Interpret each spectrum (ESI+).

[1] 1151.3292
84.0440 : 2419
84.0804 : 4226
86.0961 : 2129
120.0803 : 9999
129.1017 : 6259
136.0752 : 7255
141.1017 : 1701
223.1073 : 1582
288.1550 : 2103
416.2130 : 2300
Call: By mass alone: 141.1017 C7H13N2O+, 136.0752 C8H10NO+, 129.1017 C6H13N2O+, 120.0803 C8H10N+, 86.0961 C5H12N+, 84.0804 C5H10N+, 84.0440 C4H6NO+. The spectrum may be mixed. tR 8.1 min. Energy setting: 35.

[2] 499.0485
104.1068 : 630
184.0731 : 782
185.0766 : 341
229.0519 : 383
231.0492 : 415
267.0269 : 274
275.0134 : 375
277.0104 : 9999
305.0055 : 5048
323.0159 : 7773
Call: Tentatively O=C1Nc2ccc(Cl)cc2C(c2ccccc2Cl)=NC1OC1OC(C(=O)O)C(O)C(O)C1O or a related isomer (C21H18Cl2N2O8, [M+H]+). The selected precursor is its M+2 isotope peak. Estimated probability 0.65. tR 7.7 min. Energy setting: 35.

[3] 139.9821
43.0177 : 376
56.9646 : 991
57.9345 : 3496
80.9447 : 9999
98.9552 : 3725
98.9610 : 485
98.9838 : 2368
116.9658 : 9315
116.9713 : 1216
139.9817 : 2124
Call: Reads as inorganic or metal-containing ion. Estimated probability 0.80. tR 7.6 min. Energy setting: 35.

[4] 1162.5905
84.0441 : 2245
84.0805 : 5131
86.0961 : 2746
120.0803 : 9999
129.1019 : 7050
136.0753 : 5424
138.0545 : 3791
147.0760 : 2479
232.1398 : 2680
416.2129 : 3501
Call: By mass alone: 147.0760 C5H11N2O3+, 138.0545 C7H8NO2+, 136.0753 C8H10NO+, 129.1019 C6H13N2O+, 120.0803 C8H10N+, 86.0961 C5H12N+, 84.0805 C5H10N+, 84.0441 C4H6NO+. tR 7.7 min. Energy setting: 35.

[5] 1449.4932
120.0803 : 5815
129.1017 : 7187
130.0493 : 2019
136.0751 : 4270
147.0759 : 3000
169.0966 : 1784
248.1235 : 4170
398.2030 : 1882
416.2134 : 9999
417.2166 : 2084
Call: By mass alone: 169.0966 C8H13N2O2+, 147.0759 C5H11N2O3+, 136.0751 C8H10NO+, 130.0493 C5H8NO3+, 129.1017 C6H13N2O+, 120.0803 C8H10N+. The spectrum may be mixed. tR 8.1 min. Energy setting: 35.

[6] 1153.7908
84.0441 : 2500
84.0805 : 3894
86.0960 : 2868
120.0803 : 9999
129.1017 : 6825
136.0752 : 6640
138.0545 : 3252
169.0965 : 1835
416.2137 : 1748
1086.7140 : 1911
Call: By mass alone: 169.0965 C8H13N2O2+, 138.0545 C7H8NO2+, 136.0752 C8H10NO+, 129.1017 C6H13N2O+, 120.0803 C8H10N+, 86.0960 C5H12N+, 84.0805 C5H10N+, 84.0441 C4H6NO+. tR 8.0 min. Energy setting: 35.

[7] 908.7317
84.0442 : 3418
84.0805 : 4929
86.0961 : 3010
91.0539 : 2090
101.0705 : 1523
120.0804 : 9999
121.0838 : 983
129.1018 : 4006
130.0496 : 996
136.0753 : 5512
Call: By mass alone: 136.0753 C8H10NO+, 130.0496 C5H8NO3+, 129.1018 C6H13N2O+, 120.0804 C8H10N+, 101.0705 C4H9N2O+, 91.0539 C7H7+, 86.0961 C5H12N+, 84.0805 C5H10N+, 84.0442 C4H6NO+. tR 8.1 min. Energy setting: 35.

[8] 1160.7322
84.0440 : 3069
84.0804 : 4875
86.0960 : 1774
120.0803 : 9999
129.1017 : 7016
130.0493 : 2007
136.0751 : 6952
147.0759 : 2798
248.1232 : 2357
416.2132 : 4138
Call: By mass alone: 147.0759 C5H11N2O3+, 136.0751 C8H10NO+, 130.0493 C5H8NO3+, 129.1017 C6H13N2O+, 120.0803 C8H10N+, 86.0960 C5H12N+, 84.0804 C5H10N+, 84.0440 C4H6NO+. The spectrum may be mixed. tR 8.0 min. Energy setting: 35.

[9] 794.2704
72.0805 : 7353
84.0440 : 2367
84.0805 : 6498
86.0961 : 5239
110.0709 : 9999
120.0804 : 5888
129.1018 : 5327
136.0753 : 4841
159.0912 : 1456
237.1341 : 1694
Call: By mass alone: 159.0912 C10H11N2+, 136.0753 C8H10NO+, 129.1018 C6H13N2O+, 120.0804 C8H10N+, 110.0709 C5H8N3+, 86.0961 C5H12N+, 84.0805 C5H10N+, 84.0440 C4H6NO+, 72.0805 C4H10N+. The spectrum may be mixed. tR 7.5 min. Energy setting: 35.

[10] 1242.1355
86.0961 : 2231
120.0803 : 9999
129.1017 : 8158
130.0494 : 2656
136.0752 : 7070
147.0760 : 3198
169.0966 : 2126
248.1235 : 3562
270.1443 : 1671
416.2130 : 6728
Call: By mass alone: 169.0966 C8H13N2O2+, 147.0760 C5H11N2O3+, 136.0752 C8H10NO+, 130.0494 C5H8NO3+, 129.1017 C6H13N2O+, 120.0803 C8H10N+, 86.0961 C5H12N+. The spectrum may be mixed. tR 8.3 min. Energy setting: 35.

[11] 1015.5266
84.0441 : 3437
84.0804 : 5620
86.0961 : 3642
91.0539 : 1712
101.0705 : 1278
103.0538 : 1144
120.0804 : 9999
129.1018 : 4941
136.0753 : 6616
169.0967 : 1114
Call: By mass alone: 169.0967 C8H13N2O2+, 136.0753 C8H10NO+, 129.1018 C6H13N2O+, 120.0804 C8H10N+, 103.0538 C8H7+, 101.0705 C4H9N2O+, 91.0539 C7H7+, 86.0961 C5H12N+, 84.0804 C5H10N+, 84.0441 C4H6NO+. The spectrum may be mixed. tR 8.3 min. Energy setting: 35.

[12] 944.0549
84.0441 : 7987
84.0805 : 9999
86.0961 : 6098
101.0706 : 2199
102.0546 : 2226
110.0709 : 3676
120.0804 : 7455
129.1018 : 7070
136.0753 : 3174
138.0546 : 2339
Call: By mass alone: 138.0546 C7H8NO2+, 136.0753 C8H10NO+, 129.1018 C6H13N2O+, 120.0804 C8H10N+, 110.0709 C5H8N3+, 102.0546 C4H8NO2+, 101.0706 C4H9N2O+, 86.0961 C5H12N+, 84.0805 C5H10N+, 84.0441 C4H6NO+. tR 8.0 min. Energy setting: 35.

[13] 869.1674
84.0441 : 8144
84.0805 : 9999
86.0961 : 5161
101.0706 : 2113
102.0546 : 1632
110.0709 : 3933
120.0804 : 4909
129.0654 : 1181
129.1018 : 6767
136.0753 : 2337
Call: By mass alone: 136.0753 C8H10NO+, 129.1018 C6H13N2O+, 129.0654 C5H9N2O2+, 120.0804 C8H10N+, 110.0709 C5H8N3+, 102.0546 C4H8NO2+, 101.0706 C4H9N2O+, 86.0961 C5H12N+, 84.0805 C5H10N+, 84.0441 C4H6NO+. tR 7.9 min. Energy setting: 35.

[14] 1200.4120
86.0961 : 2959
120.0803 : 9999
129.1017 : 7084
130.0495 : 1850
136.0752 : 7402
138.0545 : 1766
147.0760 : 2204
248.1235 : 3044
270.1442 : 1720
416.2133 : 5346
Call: By mass alone: 147.0760 C5H11N2O3+, 138.0545 C7H8NO2+, 136.0752 C8H10NO+, 130.0495 C5H8NO3+, 129.1017 C6H13N2O+, 120.0803 C8H10N+, 86.0961 C5H12N+. tR 8.0 min. Energy setting: 35.

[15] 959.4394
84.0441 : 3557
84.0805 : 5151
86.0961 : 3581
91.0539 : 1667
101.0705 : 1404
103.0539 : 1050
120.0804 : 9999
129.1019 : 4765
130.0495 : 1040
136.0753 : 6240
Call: By mass alone: 136.0753 C8H10NO+, 130.0495 C5H8NO3+, 129.1019 C6H13N2O+, 120.0804 C8H10N+, 103.0539 C8H7+, 101.0705 C4H9N2O+, 91.0539 C7H7+, 86.0961 C5H12N+, 84.0805 C5H10N+, 84.0441 C4H6NO+. The spectrum may be mixed. tR 8.2 min. Energy setting: 35.

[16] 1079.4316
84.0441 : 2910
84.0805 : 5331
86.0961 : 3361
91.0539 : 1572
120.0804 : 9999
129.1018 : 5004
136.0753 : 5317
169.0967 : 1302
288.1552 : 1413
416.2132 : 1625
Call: By mass alone: 169.0967 C8H13N2O2+, 136.0753 C8H10NO+, 129.1018 C6H13N2O+, 120.0804 C8H10N+, 91.0539 C7H7+, 86.0961 C5H12N+, 84.0805 C5H10N+, 84.0441 C4H6NO+. The spectrum may be mixed. tR 8.2 min. Energy setting: 35.

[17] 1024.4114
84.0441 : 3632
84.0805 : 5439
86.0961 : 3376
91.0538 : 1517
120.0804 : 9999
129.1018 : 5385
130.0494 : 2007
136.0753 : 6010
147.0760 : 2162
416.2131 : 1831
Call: By mass alone: 147.0760 C5H11N2O3+, 136.0753 C8H10NO+, 130.0494 C5H8NO3+, 129.1018 C6H13N2O+, 120.0804 C8H10N+, 91.0538 C7H7+, 86.0961 C5H12N+, 84.0805 C5H10N+, 84.0441 C4H6NO+. The spectrum may be mixed. tR 8.1 min. Energy setting: 35.

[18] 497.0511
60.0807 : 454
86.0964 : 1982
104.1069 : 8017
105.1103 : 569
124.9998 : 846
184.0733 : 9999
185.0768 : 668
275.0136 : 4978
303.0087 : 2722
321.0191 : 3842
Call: Losses from the precursor: C6H8O6 to 321.0191. By mass alone: 104.1069 C5H14NO+, 86.0964 C5H12N+. The spectrum may be mixed. tR 7.7 min. Energy setting: 35.

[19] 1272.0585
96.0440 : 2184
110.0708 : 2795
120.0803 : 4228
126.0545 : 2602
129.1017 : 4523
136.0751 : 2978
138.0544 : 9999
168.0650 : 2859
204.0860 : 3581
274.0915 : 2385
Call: By mass alone: 168.0650 C8H10NO3+, 138.0544 C7H8NO2+, 136.0751 C8H10NO+, 129.1017 C6H13N2O+, 126.0545 C6H8NO2+, 120.0803 C8H10N+, 110.0708 C5H8N3+, 96.0440 C5H6NO+. The spectrum may be mixed. tR 7.8 min. Energy setting: 35.

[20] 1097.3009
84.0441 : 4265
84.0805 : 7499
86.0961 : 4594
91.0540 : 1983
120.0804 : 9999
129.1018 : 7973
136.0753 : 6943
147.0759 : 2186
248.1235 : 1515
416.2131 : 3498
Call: By mass alone: 147.0759 C5H11N2O3+, 136.0753 C8H10NO+, 129.1018 C6H13N2O+, 120.0804 C8H10N+, 91.0540 C7H7+, 86.0961 C5H12N+, 84.0805 C5H10N+, 84.0441 C4H6NO+. The spectrum may be mixed. tR 8.0 min. Energy setting: 35.

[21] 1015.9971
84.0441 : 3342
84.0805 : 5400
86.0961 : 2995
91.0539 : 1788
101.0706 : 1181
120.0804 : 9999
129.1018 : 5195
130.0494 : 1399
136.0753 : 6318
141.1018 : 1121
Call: By mass alone: 141.1018 C7H13N2O+, 136.0753 C8H10NO+, 130.0494 C5H8NO3+, 129.1018 C6H13N2O+, 120.0804 C8H10N+, 101.0706 C4H9N2O+, 91.0539 C7H7+, 86.0961 C5H12N+, 84.0805 C5H10N+, 84.0441 C4H6NO+. The spectrum may be mixed. tR 8.2 min. Energy setting: 35.

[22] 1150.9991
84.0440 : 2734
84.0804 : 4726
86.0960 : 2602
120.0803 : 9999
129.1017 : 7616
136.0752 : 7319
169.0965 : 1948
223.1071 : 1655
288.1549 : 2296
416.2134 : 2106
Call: By mass alone: 169.0965 C8H13N2O2+, 136.0752 C8H10NO+, 129.1017 C6H13N2O+, 120.0803 C8H10N+, 86.0960 C5H12N+, 84.0804 C5H10N+, 84.0440 C4H6NO+. tR 8.3 min. Energy setting: 35.

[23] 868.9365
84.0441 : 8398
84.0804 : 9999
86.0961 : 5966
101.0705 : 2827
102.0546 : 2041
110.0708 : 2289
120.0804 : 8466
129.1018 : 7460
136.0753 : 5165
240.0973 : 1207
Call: By mass alone: 136.0753 C8H10NO+, 129.1018 C6H13N2O+, 120.0804 C8H10N+, 110.0708 C5H8N3+, 102.0546 C4H8NO2+, 101.0705 C4H9N2O+, 86.0961 C5H12N+, 84.0804 C5H10N+, 84.0441 C4H6NO+. The spectrum may be mixed. tR 7.9 min. Energy setting: 35.

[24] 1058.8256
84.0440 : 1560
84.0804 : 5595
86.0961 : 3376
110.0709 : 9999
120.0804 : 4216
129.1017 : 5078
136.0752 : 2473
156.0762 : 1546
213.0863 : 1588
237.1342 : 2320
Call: By mass alone: 156.0762 C6H10N3O2+, 136.0752 C8H10NO+, 129.1017 C6H13N2O+, 120.0804 C8H10N+, 110.0709 C5H8N3+, 86.0961 C5H12N+, 84.0804 C5H10N+, 84.0440 C4H6NO+. The spectrum may be mixed. tR 7.5 min. Energy setting: 35.

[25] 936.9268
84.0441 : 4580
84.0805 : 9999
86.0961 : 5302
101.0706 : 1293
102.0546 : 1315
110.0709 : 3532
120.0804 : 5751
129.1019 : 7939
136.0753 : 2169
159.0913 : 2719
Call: By mass alone: 159.0913 C10H11N2+, 136.0753 C8H10NO+, 129.1019 C6H13N2O+, 120.0804 C8H10N+, 110.0709 C5H8N3+, 102.0546 C4H8NO2+, 101.0706 C4H9N2O+, 86.0961 C5H12N+, 84.0805 C5H10N+, 84.0441 C4H6NO+. The spectrum may be mixed. tR 7.9 min. Energy setting: 35.

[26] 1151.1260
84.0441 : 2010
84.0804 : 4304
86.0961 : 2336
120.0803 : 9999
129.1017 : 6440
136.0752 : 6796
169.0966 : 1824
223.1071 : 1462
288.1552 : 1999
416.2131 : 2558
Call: By mass alone: 169.0966 C8H13N2O2+, 136.0752 C8H10NO+, 129.1017 C6H13N2O+, 120.0803 C8H10N+, 86.0961 C5H12N+, 84.0804 C5H10N+, 84.0441 C4H6NO+. The spectrum may be mixed. tR 8.3 min. Energy setting: 35.

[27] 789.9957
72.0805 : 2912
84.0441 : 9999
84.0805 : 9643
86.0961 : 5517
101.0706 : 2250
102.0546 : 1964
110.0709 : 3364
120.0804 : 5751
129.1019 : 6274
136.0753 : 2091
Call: By mass alone: 136.0753 C8H10NO+, 129.1019 C6H13N2O+, 120.0804 C8H10N+, 110.0709 C5H8N3+, 102.0546 C4H8NO2+, 101.0706 C4H9N2O+, 86.0961 C5H12N+, 84.0805 C5H10N+, 84.0441 C4H6NO+, 72.0805 C4H10N+. tR 7.9 min. Energy setting: 35.

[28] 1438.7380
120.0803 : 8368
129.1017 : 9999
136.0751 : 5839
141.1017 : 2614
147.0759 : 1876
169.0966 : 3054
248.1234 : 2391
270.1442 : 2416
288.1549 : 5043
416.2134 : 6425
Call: By mass alone: 169.0966 C8H13N2O2+, 147.0759 C5H11N2O3+, 141.1017 C7H13N2O+, 136.0751 C8H10NO+, 129.1017 C6H13N2O+, 120.0803 C8H10N+. The spectrum may be mixed. tR 8.1 min. Energy setting: 35.

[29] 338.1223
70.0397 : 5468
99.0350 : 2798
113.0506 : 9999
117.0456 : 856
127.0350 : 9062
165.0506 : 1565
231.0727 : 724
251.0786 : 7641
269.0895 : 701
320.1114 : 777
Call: By mass alone: 70.0397 C2H4N3+. Tentative formulas, best first: C15H15F3N5O+ (score 0.31, explains 89%). tR 8.2 min. Energy setting: 35.

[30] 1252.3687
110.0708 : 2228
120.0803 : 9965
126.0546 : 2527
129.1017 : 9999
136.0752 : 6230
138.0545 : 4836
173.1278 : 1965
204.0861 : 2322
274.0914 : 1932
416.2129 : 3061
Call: By mass alone: 173.1278 C8H17N2O2+, 138.0545 C7H8NO2+, 136.0752 C8H10NO+, 129.1017 C6H13N2O+, 126.0546 C6H8NO2+, 120.0803 C8H10N+, 110.0708 C5H8N3+. tR 8.0 min. Energy setting: 35.

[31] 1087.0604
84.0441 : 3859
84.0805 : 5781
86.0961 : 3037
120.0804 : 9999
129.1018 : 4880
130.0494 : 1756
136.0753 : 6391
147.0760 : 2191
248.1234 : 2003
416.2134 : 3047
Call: By mass alone: 147.0760 C5H11N2O3+, 136.0753 C8H10NO+, 130.0494 C5H8NO3+, 129.1018 C6H13N2O+, 120.0804 C8H10N+, 86.0961 C5H12N+, 84.0805 C5H10N+, 84.0441 C4H6NO+. The spectrum may be mixed. tR 8.2 min. Energy setting: 35.

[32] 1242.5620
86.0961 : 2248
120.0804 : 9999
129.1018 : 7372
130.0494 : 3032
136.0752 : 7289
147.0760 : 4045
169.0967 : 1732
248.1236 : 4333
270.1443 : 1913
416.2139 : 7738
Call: By mass alone: 169.0967 C8H13N2O2+, 147.0760 C5H11N2O3+, 136.0752 C8H10NO+, 130.0494 C5H8NO3+, 129.1018 C6H13N2O+, 120.0804 C8H10N+, 86.0961 C5H12N+. tR 8.3 min. Energy setting: 35.

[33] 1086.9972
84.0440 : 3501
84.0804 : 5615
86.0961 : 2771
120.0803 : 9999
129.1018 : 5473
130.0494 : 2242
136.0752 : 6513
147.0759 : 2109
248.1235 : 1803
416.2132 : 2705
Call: Reads as multiply charged ion. Another ion of the same compound would help confirm this. Estimated probability 0.90. The spectrum may be mixed. tR 8.2 min. Energy setting: 35.

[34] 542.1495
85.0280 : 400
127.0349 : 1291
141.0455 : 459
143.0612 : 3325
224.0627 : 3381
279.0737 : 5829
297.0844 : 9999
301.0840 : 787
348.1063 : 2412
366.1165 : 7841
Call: Ion C22H23F3N5O8+, likely [M+H]+ of C22H22F3N5O8; structure open. Class: Organooxygen compounds. Estimated probability 0.72. tR 7.7 min. Energy setting: 35.
Peak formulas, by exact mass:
  366.1165 = C16H15F3N5O2+
  143.0612 = C6H8FN2O+
  141.0455 = C6H6FN2O+
Ranked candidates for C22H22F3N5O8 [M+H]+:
  CC(c1ncnc(OC2OC(C(=O)O)C(O)C(O)C2O)c1F)C(O)(Cn1cncn1)c1ccc(F)cc1F 28%
  CC(c1nc(OC2OC(C(=O)O)C(O)C(O)C2O)ncc1F)C(O)(Cn1cncn1)c1ccc(F)cc1F 27%
  O=C(O)C1OC(OCC(c2ncncc2F)C(Cn2cncn2)c2c(O)cc(F)cc2F)C(O)C(O)C1O (in silico) 3%
  none of these 42%

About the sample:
Species: Homo sapiens
Acquired on: Thermo Orbitrap Fusion Lumos Tribrid
Study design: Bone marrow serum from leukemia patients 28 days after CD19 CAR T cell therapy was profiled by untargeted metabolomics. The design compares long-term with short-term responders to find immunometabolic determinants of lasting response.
Time: day 28 after CAR T infusion
Clinical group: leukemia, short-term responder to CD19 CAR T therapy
Material: bone marrow serum
Method: reversed-phase positive
Treatment: CD19 CAR T cell therapy
Title: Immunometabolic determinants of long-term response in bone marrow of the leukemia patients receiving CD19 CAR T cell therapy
